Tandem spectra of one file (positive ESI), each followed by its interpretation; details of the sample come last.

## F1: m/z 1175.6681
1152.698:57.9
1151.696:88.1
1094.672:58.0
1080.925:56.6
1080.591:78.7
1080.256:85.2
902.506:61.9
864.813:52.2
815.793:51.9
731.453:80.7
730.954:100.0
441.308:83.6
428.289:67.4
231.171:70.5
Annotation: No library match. No formula scored well. tR 5.0 min.

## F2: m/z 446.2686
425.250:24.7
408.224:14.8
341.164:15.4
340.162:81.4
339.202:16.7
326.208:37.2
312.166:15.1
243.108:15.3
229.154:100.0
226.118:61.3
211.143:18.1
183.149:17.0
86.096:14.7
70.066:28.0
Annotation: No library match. No formula scored well. Small ions: 86.096 C5H12N+, 70.066 C4H8N+. Possible markers: 70.066 (proline immonium). tR 4.2 min.

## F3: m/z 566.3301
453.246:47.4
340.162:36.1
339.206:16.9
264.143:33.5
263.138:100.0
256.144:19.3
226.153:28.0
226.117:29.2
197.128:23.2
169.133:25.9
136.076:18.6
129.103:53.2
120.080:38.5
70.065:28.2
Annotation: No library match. No formula scored well. Small ions: 136.076 C8H10NO+, 129.103 C6H13N2O+, 120.080 C8H10N+, 70.065 C4H8N+. Possible markers: 136.076 (tyrosine immonium), 120.080 (phenylalanine immonium), 70.065 (proline immonium). tR 4.2 min.

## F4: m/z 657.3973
459.261:5.2
361.194:22.5
360.191:100.0 (C19H26N3O4+)
264.142:5.2
263.139:39.5 (C14H19N2O3+)
199.144:12.4 (C10H19N2O2+)
197.128:5.7 (C10H17N2O2+)
171.149:5.8 (C9H19N2O+)
Annotation: Likely CC(C)C(N)C(=O)NC(C(=O)NC(C(=O)N1CCCC1C(=O)N1CCCC1C(=O)NC(Cc1ccccc1)C(=O)O)C(C)C)C(C)C or a close isomer (C34H52N6O7, [M+H]+). Class: Polypeptides. tR 4.3 min.
Chance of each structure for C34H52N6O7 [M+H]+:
CC(C)C(N)C(=O)NC(C(=O)NC(C(=O)N1CCCC1C(=O)N1CCCC1C(=O)NC(Cc1ccccc1)C(=O)O)C(C)C)C(C)C 72%
something else 28%

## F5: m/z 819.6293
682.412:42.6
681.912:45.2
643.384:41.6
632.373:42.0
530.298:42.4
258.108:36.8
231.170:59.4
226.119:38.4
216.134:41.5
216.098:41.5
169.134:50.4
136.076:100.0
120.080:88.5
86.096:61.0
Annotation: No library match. No formula scored well. Small ions: 136.076 C8H10NO+, 120.080 C8H10N+, 86.096 C5H12N+. Possible markers: 136.076 (tyrosine immonium), 120.080 (phenylalanine immonium), 86.096 (leucine or isoleucine immonium). tR 5.1 min.

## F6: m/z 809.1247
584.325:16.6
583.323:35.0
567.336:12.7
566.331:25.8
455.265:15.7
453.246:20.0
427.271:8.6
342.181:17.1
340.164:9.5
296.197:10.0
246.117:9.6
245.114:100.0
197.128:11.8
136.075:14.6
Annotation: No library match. No formula scored well. tR 5.0 min.

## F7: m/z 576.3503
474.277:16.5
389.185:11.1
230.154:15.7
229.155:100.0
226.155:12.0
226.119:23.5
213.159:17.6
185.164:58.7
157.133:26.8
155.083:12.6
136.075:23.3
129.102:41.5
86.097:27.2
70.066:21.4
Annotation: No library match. No formula scored well. Small ions: 86.097 C5H12N+. Possible markers: 86.097 (leucine or isoleucine immonium). tR 4.4 min.

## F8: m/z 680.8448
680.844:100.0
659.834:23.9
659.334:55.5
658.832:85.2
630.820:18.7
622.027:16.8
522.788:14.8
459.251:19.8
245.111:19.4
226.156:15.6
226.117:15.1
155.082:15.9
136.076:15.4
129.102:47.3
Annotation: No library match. No formula scored well. tR 4.7 min.

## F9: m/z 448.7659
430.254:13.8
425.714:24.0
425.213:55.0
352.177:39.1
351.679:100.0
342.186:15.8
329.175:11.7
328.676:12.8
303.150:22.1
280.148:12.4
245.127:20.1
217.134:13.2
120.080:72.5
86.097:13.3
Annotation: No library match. No formula scored well. Small ions: 120.080 C8H10N+, 86.097 C5H12N+. Possible markers: 120.080 (phenylalanine immonium). tR 4.4 min.

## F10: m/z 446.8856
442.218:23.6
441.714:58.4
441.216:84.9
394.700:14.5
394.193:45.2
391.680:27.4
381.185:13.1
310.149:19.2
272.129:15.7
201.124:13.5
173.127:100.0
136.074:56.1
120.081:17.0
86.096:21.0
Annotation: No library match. No formula scored well. Small ions: 120.081 C8H10N+, 86.096 C5H12N+. Possible markers: 120.081 (phenylalanine immonium), 86.096 (leucine or isoleucine immonium). tR 4.6 min.

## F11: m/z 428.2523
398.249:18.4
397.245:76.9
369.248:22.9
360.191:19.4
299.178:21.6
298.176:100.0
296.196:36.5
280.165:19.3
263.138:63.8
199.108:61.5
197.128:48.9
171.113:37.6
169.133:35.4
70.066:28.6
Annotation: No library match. No formula scored well. Precursor loses C5H8 to 360.191. tR 4.4 min.

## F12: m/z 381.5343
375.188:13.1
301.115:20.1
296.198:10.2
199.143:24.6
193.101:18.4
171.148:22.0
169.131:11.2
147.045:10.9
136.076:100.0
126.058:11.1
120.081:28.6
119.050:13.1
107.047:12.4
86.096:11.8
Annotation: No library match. No formula scored well. Small ions: 136.076 C8H10NO+, 120.081 C8H10N+, 86.096 C5H12N+. Possible markers: 136.076 (tyrosine immonium), 120.081 (phenylalanine immonium). tR 4.7 min.

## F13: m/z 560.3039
502.274:18.7
337.224:16.3
245.128:24.5 (C14H17N2O2+)
244.130:38.9
235.144:26.2 (C13H19N2O2+)
230.113:21.0 (C9H16N3O4+)
217.134:52.4 (C13H17N2O+)
213.160:23.9 (C11H21N2O2+)
185.165:52.3 (C10H21N2O+)
147.076:26.7 (C5H11N2O3+)
137.079:13.7
136.075:100.0 (C8H10NO+)
86.096:19.2 (C5H12N+)
70.067:13.6
Annotation: Tentative composition C23H42N7O9+. The call may need more than this one scan. tR 4.3 min.

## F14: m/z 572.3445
572.344:13.2 (precursor)
474.279:29.2
473.276:100.0 (C25H37N4O5+ loss of C5H9NO)
377.226:8.6
376.223:34.0 (C20H30N3O4+ loss of C10H16N2O2)
360.191:7.9 (C19H26N3O4+)
279.170:16.1 (C15H23N2O3+)
245.128:17.3 (C14H17N2O2+)
217.133:19.9 (C13H17N2O+)
197.128:28.4 (C10H17N2O2+)
169.133:32.1 (C9H17N2O+)
126.055:7.8 (C6H8NO2+)
120.081:8.6 (C8H10N+)
70.066:8.6 (C4H8N+)
Annotation: [M+H]+ of C30H45N5O6; a weak lead is CC(C)CC(NC(=O)C(Cc1ccccc1)NC(=O)C1CCCN1C(=O)C1CCCN1C(=O)C(N)C(C)C)C(=O)O or something close to it. Class: Polypeptides. tR 4.3 min.
Chance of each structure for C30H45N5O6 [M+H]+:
CC(C)CC(NC(=O)C(Cc1ccccc1)NC(=O)C1CCCN1C(=O)C1CCCN1C(=O)C(N)C(C)C)C(=O)O 60%
something else 40%

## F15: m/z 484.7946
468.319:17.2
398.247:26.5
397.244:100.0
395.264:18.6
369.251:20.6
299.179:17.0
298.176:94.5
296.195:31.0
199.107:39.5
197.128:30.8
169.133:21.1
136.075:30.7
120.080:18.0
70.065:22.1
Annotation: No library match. No formula scored well. Small ions: 169.133 C9H17N2O+, 120.080 C8H10N+, 70.065 C4H8N+. Possible markers: 120.080 (phenylalanine immonium), 70.065 (proline immonium). tR 4.9 min.

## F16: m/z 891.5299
891.530:100.0 (precursor)
663.381:6.6
568.334:5.3
567.332:29.7
566.330:97.8
539.338:8.4
538.335:30.0
454.249:12.3
453.246:51.2
425.250:7.7
340.161:11.1
327.210:12.8
326.207:73.6
229.154:8.9 (C11H21N2O3+)
Annotation: [M+H]+ of C42H70N10O11; a weak lead is CCC(C)C(NC(=O)C(CC(N)=O)NC(=O)C(CCC(N)=O)NC(=O)C1CCCN1C(=O)C(N)CC(C)C)C(=O)N1CCCC1C(=O)N1CCCC1C(=O)NC(CC(C)C)C(=O)O or something close to it. tR 4.2 min.
Chance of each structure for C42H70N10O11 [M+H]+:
CCC(C)C(NC(=O)C(CC(N)=O)NC(=O)C(CCC(N)=O)NC(=O)C1CCCN1C(=O)C(N)CC(C)C)C(=O)N1CCCC1C(=O)N1CCCC1C(=O)NC(CC(C)C)C(=O)O 13%
something else 87%

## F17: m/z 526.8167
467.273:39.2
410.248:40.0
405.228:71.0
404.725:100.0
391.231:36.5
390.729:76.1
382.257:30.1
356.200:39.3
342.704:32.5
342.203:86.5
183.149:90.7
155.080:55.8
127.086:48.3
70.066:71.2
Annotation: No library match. No formula scored well. tR 4.4 min.

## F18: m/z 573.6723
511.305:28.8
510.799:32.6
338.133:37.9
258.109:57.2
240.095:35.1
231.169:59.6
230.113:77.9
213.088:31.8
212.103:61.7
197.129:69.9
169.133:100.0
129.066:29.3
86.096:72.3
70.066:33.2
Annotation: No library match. No formula scored well. Small ions: 129.066 C5H9N2O2+, 86.096 C5H12N+, 70.066 C4H8N+. Possible markers: 86.096 (leucine or isoleucine immonium), 70.066 (proline immonium). tR 4.8 min.

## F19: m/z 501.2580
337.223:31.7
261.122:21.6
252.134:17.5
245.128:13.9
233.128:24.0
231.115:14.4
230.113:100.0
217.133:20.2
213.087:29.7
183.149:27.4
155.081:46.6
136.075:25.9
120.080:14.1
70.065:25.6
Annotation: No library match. No formula scored well. Small ions: 120.080 C8H10N+, 70.065 C4H8N+. Possible markers: 70.065 (proline immonium). tR 4.2 min.

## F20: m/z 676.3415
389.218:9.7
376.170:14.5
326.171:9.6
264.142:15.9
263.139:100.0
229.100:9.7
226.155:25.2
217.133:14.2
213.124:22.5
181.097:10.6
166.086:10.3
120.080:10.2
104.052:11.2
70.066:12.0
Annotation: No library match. No formula scored well. Small ions: 120.080 C8H10N+, 70.066 C4H8N+. tR 4.4 min.

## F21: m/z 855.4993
855.497:22.5 (precursor)
497.315:11.4
496.313:38.3
478.301:5.6
468.317:6.2
459.260:6.8
398.249:9.3
397.245:35.1
369.250:5.1
361.195:21.3
360.192:100.0
298.176:14.9
296.196:5.6 (C15H26N3O3+)
263.140:12.4 (C14H19N2O3+)
Annotation: [M+H]+ of C43H66N8O10; a weak lead is CC(C)C(NC(=O)C(NC(=O)C1CCCN1C(=O)C(N)C(C)O)C(C)C)C(=O)NC(C(=O)N1CCCC1C(=O)N1CCCC1C(=O)NC(Cc1ccccc1)C(=O)O)C(C)C or something close to it. Class: Polypeptides. tR 4.4 min.
Chance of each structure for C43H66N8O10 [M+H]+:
CC(C)C(NC(=O)C(NC(=O)C1CCCN1C(=O)C(N)C(C)O)C(C)C)C(=O)NC(C(=O)N1CCCC1C(=O)N1CCCC1C(=O)NC(Cc1ccccc1)C(=O)O)C(C)C 60%
something else 40%

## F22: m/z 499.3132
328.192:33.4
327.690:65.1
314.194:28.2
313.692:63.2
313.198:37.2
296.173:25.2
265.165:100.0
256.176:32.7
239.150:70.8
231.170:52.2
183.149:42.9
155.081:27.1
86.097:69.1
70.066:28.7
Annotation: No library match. No formula scored well. Small ions: 86.097 C5H12N+. Possible markers: 86.097 (leucine or isoleucine immonium). tR 4.5 min.

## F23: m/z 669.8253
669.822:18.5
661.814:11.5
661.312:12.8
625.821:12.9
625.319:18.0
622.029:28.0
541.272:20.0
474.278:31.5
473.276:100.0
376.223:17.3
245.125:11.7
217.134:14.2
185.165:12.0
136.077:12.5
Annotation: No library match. No formula scored well. tR 4.6 min.

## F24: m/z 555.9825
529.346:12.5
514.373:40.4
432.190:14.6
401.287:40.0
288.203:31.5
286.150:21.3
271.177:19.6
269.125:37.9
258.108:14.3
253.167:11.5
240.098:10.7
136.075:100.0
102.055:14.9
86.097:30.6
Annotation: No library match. No formula scored well. Small ions: 102.055 C4H8NO2+, 86.097 C5H12N+. Possible markers: 86.097 (leucine or isoleucine immonium). tR 4.9 min.

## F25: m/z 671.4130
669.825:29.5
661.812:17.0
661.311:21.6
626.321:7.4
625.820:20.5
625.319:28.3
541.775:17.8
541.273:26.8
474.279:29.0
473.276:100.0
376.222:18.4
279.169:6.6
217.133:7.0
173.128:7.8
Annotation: [M+H]+ of C35H54N6O7; a weak lead is CC(C)CC(NC(=O)C(Cc1ccccc1)NC(=O)C1CCCN1C(=O)C1CCCN1C(=O)C(NC(=O)C(N)C(C)C)C(C)C)C(=O)O or something close to it. tR 4.6 min.

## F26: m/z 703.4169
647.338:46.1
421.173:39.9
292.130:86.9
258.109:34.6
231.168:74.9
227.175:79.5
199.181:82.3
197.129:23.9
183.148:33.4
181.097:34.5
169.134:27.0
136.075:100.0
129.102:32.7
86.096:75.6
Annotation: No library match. No formula scored well. Small ions: 169.134 C9H17N2O+, 86.096 C5H12N+. Possible markers: 86.096 (leucine or isoleucine immonium). tR 5.1 min.

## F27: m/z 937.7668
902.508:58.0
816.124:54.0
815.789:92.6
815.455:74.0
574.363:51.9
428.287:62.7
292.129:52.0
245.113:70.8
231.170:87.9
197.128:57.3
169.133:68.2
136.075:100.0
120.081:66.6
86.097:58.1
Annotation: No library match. No formula scored well. Small ions: 120.081 C8H10N+, 86.097 C5H12N+. Possible markers: 120.081 (phenylalanine immonium), 86.097 (leucine or isoleucine immonium). tR 5.1 min.

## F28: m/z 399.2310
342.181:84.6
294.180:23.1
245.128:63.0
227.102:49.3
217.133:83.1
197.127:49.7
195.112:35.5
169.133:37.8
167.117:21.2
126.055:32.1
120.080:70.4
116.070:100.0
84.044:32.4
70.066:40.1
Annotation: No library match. No formula scored well. Small ions: 126.055 C6H8NO2+, 120.080 C8H10N+, 116.070 C5H10NO2+, 84.044 C4H6NO+, 70.066 C4H8N+. Possible markers: 120.080 (phenylalanine immonium), 84.044 (glutamate or glutamine fragment), 70.066 (proline immonium). tR 4.2 min.

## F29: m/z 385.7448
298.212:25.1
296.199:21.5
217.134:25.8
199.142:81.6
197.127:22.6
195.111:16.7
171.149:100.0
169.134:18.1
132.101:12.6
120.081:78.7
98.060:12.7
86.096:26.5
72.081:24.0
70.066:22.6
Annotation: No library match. No formula scored well. Small ions: 169.134 C9H17N2O+, 120.081 C8H10N+, 98.060 C5H8NO+, 86.096 C5H12N+, 72.081 C4H10N+. Possible markers: 120.081 (phenylalanine immonium), 86.096 (leucine or isoleucine immonium). tR 4.8 min.

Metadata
Source given for the study: food metagenome
MS platform: maXis
Sample: extract: ethanol-water; method: C18 reverse phase, positive ESI, maXis Impact HD; material: food
Study: GFOP - Food - Plate1-26;28
Accession: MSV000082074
